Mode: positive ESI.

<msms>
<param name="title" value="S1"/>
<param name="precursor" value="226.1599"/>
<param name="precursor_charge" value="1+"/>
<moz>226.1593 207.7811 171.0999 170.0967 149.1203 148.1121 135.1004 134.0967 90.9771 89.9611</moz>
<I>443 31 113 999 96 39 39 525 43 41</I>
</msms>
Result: Composition C16H20N+; not identified further. This scan alone may not settle the call. tR 1544 s.
Peaks:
226.1593 C16H20N+ (precursor)
170.0967 C12H12N+
134.0967 C9H12N+

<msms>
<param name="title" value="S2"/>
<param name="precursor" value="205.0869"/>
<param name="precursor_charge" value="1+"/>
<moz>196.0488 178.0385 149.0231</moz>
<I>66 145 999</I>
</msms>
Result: Composition C12H13O3+; not identified further. This scan alone may not settle the call. tR 1456 s.
Peaks:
149.0231 C8H5O3+

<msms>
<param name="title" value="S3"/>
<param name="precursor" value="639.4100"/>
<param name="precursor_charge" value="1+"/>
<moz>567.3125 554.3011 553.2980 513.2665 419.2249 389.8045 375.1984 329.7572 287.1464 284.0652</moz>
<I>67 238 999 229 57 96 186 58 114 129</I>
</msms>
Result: Tentative composition C33H60NaO10+. tR 1507 s.
Peaks:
553.2980 C27H46NaO10+
513.2665 C24H42NaO10+
419.2249 C18H36NaO9+
375.1984 C16H32NaO8+
287.1464 C12H24NaO6+

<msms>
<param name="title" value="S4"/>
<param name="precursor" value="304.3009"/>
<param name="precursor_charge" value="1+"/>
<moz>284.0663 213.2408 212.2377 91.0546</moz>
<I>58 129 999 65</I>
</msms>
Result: Composition C21H38N+; not identified further. Likely class: Benzene and substituted derivatives. This scan alone may not settle the call. tR 1266 s.
Peaks:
212.2377 C14H30N+
91.0546 C7H7+

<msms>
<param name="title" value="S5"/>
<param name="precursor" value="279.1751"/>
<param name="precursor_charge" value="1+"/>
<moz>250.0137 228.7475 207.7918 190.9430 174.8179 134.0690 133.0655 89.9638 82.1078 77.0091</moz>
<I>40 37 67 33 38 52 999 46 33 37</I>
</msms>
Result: Tentative composition C20H23O+. This scan alone may not settle the call. tR 1701 s.
Peaks:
133.0655 C9H9O+

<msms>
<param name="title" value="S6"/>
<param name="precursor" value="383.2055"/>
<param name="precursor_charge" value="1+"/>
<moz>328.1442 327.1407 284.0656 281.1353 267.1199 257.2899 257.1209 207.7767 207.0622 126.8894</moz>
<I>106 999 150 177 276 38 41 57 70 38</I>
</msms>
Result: [M+Na]+ of C18H32O7; best candidate, uncertain: Tributyl citrate, CCCCOC(=O)CC(O)(CC(=O)OCCCC)C(=O)OCCCC. This scan alone may not settle the call. tR 1465 s.
Chance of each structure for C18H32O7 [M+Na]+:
Tributyl citrate, CCCCOC(=O)CC(O)(CC(=O)OCCCC)C(=O)OCCCC (57%)
C#CCOCCOCCOCCOCCOCCC(=O)OC(C)(C)C (8%)
tris(2-methylpropyl) 2-hydroxypropane-1,2,3-tricarboxylate, CC(C)COC(=O)CC(O)(CC(=O)OCC(C)C)C(=O)OCC(C)C (3%)
something else (32%)
Peaks:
327.1407 C14H24NaO7+
267.1199 C12H20NaO5+
207.0622 C9H12NaO4+

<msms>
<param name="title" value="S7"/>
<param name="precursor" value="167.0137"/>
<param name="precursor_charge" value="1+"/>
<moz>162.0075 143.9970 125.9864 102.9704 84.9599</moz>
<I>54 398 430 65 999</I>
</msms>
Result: Reads as inorganic or metal-containing ion. tR 1440 s.

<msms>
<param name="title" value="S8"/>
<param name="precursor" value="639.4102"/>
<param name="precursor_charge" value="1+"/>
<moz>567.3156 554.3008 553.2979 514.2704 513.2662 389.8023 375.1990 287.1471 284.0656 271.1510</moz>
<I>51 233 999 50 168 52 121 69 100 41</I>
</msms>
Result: Ranked ion formulas (unconfirmed): C39H59O5S+ (53% of fragment height); C33H60NaO10+ (53% of fragment height). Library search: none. tR 1505 s.

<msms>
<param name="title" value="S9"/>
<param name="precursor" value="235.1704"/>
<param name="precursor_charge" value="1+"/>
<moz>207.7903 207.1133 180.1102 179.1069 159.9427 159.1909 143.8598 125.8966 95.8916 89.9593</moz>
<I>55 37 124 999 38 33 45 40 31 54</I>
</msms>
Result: Tentative composition C15H23O2+. tR 1344 s.
Peaks:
179.1069 C11H15O2+

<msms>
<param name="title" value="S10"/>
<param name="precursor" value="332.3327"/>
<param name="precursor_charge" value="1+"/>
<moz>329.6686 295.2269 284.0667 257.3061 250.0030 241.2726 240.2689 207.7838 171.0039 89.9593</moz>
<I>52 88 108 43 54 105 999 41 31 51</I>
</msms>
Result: Likely Benzyl-dimethyl-tetradecylammonium, CCCCCCCCCCCCCC[N+](C)(C)Cc1ccccc1 or a close isomer (C23H42N, [M]+). Likely class: Benzene and substituted derivatives. This scan alone may not settle the call. tR 1427 s.
Chance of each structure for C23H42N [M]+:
Benzyl-dimethyl-tetradecylammonium, CCCCCCCCCCCCCC[N+](C)(C)Cc1ccccc1 (86%)
something else (14%)
Peaks:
240.2689 C16H34N+

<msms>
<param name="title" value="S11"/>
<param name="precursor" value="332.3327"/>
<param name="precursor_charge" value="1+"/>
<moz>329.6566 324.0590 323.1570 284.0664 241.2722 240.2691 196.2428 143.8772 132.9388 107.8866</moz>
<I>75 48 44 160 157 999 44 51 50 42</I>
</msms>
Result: Likely Benzyl-dimethyl-tetradecylammonium, CCCCCCCCCCCCCC[N+](C)(C)Cc1ccccc1 or a close isomer (C23H42N, [M]+). Likely class: Benzene and substituted derivatives. This scan alone may not settle the call. tR 1429 s.
Chance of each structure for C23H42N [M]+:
Benzyl-dimethyl-tetradecylammonium, CCCCCCCCCCCCCC[N+](C)(C)Cc1ccccc1 (86%)
something else (14%)
Peaks:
240.2691 C16H34N+

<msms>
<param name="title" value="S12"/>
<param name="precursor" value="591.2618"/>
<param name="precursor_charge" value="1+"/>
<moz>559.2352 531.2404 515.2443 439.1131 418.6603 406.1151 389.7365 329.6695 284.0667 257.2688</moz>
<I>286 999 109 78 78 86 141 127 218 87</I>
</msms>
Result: Tentative composition C35H35N4O5+. tR 1748 s.
Peaks:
559.2352 C34H31N4O4+
531.2404 C33H31N4O3+
515.2443 C33H31N4O2+

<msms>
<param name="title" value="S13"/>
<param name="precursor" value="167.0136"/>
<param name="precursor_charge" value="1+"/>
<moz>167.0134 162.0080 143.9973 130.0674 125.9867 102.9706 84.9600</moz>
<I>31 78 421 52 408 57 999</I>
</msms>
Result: Reads as inorganic or metal-containing ion. tR 1269 s.

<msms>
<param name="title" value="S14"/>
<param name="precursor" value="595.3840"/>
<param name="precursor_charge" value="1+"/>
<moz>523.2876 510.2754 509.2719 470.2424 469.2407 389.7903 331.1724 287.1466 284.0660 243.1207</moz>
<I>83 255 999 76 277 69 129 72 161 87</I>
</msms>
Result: Tentative composition C31H56NaO9+. tR 1510 s.
Chance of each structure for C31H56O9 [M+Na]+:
CCCCCCC(C)(C)c1ccc(OCCOCCOCCOCCOCCOCCOCCOCCO)cc1 (5%)
CCC(C)(C)CC(C)(C)c1ccc(OCCOCCOCCOCCOCCOCCOCCOCCO)cc1 (in silico) (5%)
something else (90%)
Peaks:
523.2876 C26H44NaO9+
509.2719 C25H42NaO9+
469.2407 C22H38NaO9+
331.1724 C14H28NaO7+
287.1466 C12H24NaO6+
243.1207 C10H20NaO5+

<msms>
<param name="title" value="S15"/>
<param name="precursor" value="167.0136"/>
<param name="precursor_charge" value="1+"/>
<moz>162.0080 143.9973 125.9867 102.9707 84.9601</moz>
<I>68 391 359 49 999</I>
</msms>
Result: Reads as inorganic or metal-containing ion. tR 1284 s.

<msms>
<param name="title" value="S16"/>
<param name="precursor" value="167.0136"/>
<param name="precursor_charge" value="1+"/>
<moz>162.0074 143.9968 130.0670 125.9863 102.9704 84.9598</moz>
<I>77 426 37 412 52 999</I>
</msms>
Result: Reads as inorganic or metal-containing ion. tR 1399 s.

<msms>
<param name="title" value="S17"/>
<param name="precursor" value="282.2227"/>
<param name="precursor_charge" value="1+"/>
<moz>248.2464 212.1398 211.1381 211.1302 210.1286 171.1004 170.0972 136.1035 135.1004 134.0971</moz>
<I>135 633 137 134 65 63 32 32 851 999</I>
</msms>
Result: C20H28N+; most likely C20H27N as [M+H]+. No structure assigned. Much of the strong signal is not assigned to this ion. tR 1827 s.

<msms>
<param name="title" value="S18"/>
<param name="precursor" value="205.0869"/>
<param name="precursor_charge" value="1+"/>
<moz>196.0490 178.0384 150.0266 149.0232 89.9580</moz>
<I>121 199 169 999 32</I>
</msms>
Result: Composition C12H13O3+; not identified further. This scan alone may not settle the call. tR 1463 s.
Peaks:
149.0232 C8H5O3+

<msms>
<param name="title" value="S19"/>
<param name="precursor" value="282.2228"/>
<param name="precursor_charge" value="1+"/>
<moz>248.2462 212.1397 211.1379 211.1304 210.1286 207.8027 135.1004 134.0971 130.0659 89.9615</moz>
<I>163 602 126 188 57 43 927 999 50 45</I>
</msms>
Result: C20H28N+; most likely C20H27N as [M+H]+. No structure assigned. Much of the strong signal is not assigned to this ion. tR 1831 s.

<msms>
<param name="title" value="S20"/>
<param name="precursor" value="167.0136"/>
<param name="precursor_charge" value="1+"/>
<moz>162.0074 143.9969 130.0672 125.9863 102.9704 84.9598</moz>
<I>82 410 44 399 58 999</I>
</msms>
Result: Reads as inorganic or metal-containing ion. tR 1287 s.

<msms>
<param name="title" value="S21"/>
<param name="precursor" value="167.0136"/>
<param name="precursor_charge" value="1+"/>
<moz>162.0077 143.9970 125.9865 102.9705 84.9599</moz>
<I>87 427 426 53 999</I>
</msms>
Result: Reads as inorganic or metal-containing ion. tR 1412 s.

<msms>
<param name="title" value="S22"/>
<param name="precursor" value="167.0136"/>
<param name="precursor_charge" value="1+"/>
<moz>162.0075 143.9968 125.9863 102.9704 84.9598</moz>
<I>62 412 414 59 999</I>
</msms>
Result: Reads as inorganic or metal-containing ion. tR 1396 s.

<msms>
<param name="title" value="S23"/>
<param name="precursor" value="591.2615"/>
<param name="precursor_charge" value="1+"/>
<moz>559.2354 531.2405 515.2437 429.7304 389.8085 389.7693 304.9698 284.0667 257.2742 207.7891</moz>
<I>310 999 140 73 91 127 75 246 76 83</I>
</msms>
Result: Tentative composition C35H35N4O5+. This scan alone may not settle the call. tR 1751 s.
Peaks:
559.2354 C34H31N4O4+
531.2405 C33H31N4O3+
515.2437 C33H31N4O2+

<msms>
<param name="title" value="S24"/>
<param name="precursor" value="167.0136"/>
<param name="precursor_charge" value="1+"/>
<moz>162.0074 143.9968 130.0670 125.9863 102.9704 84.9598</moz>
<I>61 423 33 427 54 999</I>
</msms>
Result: Reads as inorganic or metal-containing ion. tR 1396 s.

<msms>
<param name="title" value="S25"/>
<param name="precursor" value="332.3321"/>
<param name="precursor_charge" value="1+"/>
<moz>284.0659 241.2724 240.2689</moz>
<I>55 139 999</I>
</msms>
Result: Likely Benzyl-dimethyl-tetradecylammonium, CCCCCCCCCCCCCC[N+](C)(C)Cc1ccccc1 or a close isomer (C23H42N, [M]+). Likely class: Benzene and substituted derivatives. This scan alone may not settle the call. tR 1425 s.
Chance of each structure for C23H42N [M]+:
Benzyl-dimethyl-tetradecylammonium, CCCCCCCCCCCCCC[N+](C)(C)Cc1ccccc1 (86%)
something else (14%)
Peaks:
240.2689 C16H34N+

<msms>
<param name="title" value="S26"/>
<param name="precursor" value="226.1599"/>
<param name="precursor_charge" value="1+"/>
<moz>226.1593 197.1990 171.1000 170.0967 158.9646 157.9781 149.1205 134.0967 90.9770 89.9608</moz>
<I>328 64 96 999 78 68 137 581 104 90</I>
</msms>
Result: Composition C16H20N+; not identified further. This scan alone may not settle the call. tR 1548 s.
Peaks:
226.1593 C16H20N+ (precursor)
170.0967 C12H12N+
149.1205 C10H15N+•
134.0967 C9H12N+

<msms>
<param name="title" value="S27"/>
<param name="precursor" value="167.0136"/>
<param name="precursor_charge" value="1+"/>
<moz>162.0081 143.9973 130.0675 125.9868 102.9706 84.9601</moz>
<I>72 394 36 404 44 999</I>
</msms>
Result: Reads as inorganic or metal-containing ion. tR 1280 s.

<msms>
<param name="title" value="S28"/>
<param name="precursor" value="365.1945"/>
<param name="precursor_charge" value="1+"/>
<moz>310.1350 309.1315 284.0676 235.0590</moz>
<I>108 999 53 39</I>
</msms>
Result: Tentative composition C18H30NaO6+. This scan alone may not settle the call. tR 1595 s.
Peaks:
309.1315 C14H22NaO6+

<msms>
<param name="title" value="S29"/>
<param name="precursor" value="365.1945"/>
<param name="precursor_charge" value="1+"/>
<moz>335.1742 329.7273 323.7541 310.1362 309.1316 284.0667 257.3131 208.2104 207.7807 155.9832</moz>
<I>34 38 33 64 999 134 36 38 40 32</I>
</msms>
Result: Tentative composition C18H30NaO6+. This scan alone may not settle the call. tR 1597 s.
Chance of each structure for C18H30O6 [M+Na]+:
tributyl (Z)-prop-1-ene-1,2,3-tricarboxylate, CCCCOC(=O)C=C(CC(=O)OCCCC)C(=O)OCCCC (8%)
tris(2-methylpropyl) (E)-prop-1-ene-1,2,3-tricarboxylate, CC(C)COC(=O)C=C(CC(=O)OCC(C)C)C(=O)OCC(C)C (3%)
something else (89%)
Peaks:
309.1316 C14H22NaO6+

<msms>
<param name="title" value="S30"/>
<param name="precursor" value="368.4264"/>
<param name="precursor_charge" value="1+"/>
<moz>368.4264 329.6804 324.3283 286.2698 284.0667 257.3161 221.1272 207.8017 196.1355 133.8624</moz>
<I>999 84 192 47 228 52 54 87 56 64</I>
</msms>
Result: Tentative composition C25H54N+. tR 1840 s.

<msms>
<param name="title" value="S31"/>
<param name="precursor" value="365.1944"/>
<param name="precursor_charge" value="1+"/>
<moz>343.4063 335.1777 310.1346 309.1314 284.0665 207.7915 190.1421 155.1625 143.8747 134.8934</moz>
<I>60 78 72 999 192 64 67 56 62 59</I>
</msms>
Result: Tentative composition C18H30NaO6+. This scan alone may not settle the call. tR 1594 s.
Peaks:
309.1314 C14H22NaO6+

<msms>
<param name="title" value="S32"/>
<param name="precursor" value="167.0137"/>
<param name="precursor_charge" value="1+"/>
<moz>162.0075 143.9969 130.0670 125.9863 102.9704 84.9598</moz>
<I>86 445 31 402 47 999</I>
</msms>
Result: Reads as inorganic or metal-containing ion. tR 1327 s.

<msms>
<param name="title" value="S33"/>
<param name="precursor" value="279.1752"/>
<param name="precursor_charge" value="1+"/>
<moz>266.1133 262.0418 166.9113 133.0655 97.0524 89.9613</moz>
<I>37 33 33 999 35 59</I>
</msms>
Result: Tentative composition C20H23O+. This scan alone may not settle the call. tR 1695 s.
Peaks:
133.0655 C9H9O+

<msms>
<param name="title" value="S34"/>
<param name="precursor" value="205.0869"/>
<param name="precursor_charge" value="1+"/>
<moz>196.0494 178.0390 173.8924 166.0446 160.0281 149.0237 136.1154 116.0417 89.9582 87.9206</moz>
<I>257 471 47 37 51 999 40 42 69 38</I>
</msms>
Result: Composition C12H13O3+; not identified further. This scan alone may not settle the call. tR 1451 s.
Peaks:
149.0237 C8H5O3+

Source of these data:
Source given for the study: Actinobacteria
Title: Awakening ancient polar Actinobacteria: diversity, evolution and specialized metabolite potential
